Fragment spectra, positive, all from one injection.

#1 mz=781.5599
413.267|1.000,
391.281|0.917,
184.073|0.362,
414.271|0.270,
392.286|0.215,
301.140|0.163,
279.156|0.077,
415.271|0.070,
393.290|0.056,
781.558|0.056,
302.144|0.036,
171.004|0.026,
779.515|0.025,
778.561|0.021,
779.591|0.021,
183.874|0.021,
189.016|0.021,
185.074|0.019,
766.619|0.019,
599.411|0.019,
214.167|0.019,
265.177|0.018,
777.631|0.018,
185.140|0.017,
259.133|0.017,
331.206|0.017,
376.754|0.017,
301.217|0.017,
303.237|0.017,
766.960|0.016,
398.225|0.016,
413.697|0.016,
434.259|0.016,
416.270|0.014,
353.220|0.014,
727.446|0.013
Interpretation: Tentative composition C44H79NO8P+. Class: Glycerophospholipids. What was isolated is the M+1 isotope of that ion. Confidence 0.90. Eluted at 10.5 min.

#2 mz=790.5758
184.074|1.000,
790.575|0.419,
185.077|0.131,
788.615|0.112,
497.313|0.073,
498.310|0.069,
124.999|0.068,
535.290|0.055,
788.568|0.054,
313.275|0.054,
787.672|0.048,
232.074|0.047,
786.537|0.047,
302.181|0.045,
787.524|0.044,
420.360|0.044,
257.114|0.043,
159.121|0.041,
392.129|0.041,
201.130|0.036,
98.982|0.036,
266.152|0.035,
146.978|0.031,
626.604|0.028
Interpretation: Likely the lipid PC O-38:7 (C46H80NO7P, [M+H]+). Confidence 0.79. Eluted at 10.6 min.
Peak formulas, by exact mass: 790.575 = C46H81NO7P+ (precursor) | 313.275 = C19H37O3+ | 257.114 = C9H22O6P+ | 124.999 = C2H6O4P+

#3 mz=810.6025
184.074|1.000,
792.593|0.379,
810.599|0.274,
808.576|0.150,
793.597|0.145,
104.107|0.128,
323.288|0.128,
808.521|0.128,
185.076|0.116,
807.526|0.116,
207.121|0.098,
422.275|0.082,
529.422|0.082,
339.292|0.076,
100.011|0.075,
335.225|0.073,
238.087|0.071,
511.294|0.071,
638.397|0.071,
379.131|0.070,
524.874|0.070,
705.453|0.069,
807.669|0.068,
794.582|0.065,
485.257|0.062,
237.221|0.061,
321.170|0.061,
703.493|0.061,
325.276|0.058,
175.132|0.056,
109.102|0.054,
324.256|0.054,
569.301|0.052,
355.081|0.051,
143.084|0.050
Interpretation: Likely formula C46H84NO8P ([M+H]+, ion C46H85NO8P+). Class: Glycerophospholipids. Confidence 0.78. Eluted at 10.6 min.
Peak formulas, by exact mass: 810.599 = C46H85NO8P+ (precursor) | 792.593 = C46H83NO7P+ loss of H2O | 325.276 = C20H37O3+ | 324.256 = C19H34NO3+ | 321.170 = C18H25O5+ | 238.087 = C15H12NO2+ | 237.221 = C16H29O+ | 207.121 = C9H19O5+ | 184.074 = C5H15NO4P+ | 175.132 = C9H19O3+ | 143.084 = C11H11+ | 109.102 = C8H13+ | 104.107 = C5H14NO+

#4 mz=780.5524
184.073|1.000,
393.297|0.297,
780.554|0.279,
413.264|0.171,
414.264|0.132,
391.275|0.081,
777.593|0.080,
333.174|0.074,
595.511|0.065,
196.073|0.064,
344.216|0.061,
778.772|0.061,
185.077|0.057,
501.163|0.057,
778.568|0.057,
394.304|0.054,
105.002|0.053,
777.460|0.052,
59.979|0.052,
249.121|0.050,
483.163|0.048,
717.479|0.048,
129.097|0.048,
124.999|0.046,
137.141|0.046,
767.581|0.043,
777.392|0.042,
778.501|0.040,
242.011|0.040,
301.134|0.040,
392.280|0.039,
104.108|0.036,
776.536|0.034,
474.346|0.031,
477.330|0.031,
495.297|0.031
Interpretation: Likely formula C44H78NO8P ([M+H]+, ion C44H79NO8P+). Class: Glycerophospholipids. Confidence 0.85. Eluted at 10.4 min.
Peak formulas, by exact mass: 780.554 = C44H79NO8P+ (precursor) | 717.479 = C42H70O7P+ loss of C2H9NO | 394.304 = C20H45NO4P+ | 393.297 = C24H41O4+ | 196.073 = C6H15NO4P+ | 184.073 = C5H15NO4P+ | 124.999 = C2H6O4P+

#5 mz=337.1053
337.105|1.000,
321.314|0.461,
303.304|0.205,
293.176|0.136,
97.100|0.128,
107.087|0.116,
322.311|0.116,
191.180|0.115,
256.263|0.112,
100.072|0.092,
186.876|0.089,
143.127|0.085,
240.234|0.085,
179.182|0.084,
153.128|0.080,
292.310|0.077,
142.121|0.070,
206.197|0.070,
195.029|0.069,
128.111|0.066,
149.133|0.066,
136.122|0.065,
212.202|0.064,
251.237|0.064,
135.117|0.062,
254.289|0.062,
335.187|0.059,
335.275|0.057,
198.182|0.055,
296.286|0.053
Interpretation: Tentative composition C18H18NaO5+. This spectrum alone may not be enough to confirm it. Eluted at 10.6 min.

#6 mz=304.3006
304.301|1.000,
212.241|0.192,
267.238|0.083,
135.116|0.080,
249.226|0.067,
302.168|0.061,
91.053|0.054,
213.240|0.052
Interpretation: Ion formula C21H38N+; adduct and structure open. Eluted at 10.7 min.

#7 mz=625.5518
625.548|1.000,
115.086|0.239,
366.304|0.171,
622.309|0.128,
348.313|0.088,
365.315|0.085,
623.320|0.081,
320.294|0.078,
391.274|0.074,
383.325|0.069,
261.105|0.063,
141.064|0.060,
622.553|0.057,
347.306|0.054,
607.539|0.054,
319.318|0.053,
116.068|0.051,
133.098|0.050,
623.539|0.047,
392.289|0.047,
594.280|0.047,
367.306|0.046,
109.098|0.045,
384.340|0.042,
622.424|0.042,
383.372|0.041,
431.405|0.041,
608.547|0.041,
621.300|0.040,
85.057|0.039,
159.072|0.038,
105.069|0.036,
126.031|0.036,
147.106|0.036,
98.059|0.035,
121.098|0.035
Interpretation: Tentative composition C37H73N2O5+. Class: Carboxylic acids and derivatives. Confidence 0.58. Eluted at 10.5 min.
Possible structures for C37H72N2O5 [M+H]+ (probability): Ornithine-containing lipid, CC(C)CCCCCCCCCCCC(=O)OC(CCCCCCCCCCCC(C)C)CC(=O)NC(CCCN)C(=O)O (0.18) | NAOrn 15:0/17:0, CCCCCCCCCCCCCCC(=O)OC(CCCCCCCC)CCCCCCCC(=O)NC(CCCN)C(=O)O (0.05) | 5-amino-2-(9-tridecanoyloxynonadecanoylamino)pentanoic acid, CCCCCCCCCCCCC(=O)OC(CCCCCCCCCC)CCCCCCCC(=O)NC(CCCN)C(=O)O (0.05) | 5-amino-2-(9-dodecanoyloxyicosanoylamino)pentanoic acid, CCCCCCCCCCCC(=O)OC(CCCCCCCCCCC)CCCCCCCC(=O)NC(CCCN)C(=O)O (0.04) | CCCCCCCCCCCCCC(=O)OC(CCCCCCCCC)CCCCCCCC(=O)NC(CCCN)C(=O)O (0.03) | other (0.65)
Peak formulas, by exact mass: 625.548 = C37H73N2O5+ (precursor) | 607.539 = C37H71N2O4+ loss of H2O | 431.405 = C26H55O4+ | 383.325 = C22H43N2O3+ | 366.304 = C22H40NO3+ | 365.315 = C22H41N2O2+ | 348.313 = C19H42NO4+ | 320.294 = C21H38NO+ | 133.098 = C5H13N2O2+ | 121.098 = C4H13N2O2+ | 115.086 = C5H11N2O+ | 105.069 = C8H9+ | 98.059 = C5H8NO+

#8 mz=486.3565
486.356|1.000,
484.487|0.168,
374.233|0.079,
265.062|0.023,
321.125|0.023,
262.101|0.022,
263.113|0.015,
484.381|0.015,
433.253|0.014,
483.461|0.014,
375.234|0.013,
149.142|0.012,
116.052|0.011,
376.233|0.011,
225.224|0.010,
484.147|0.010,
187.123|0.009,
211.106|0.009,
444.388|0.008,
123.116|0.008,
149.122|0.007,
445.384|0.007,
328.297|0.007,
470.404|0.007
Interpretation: Tentative composition C28H49NNaO4+. Another ion of the same compound would help confirm this. Eluted at 10.5 min.

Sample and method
Organism: Cyanobacteria
MS platform: maXis
Preparation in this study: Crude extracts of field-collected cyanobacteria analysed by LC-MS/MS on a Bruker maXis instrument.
Method: maXis LC-MS/MS
Material: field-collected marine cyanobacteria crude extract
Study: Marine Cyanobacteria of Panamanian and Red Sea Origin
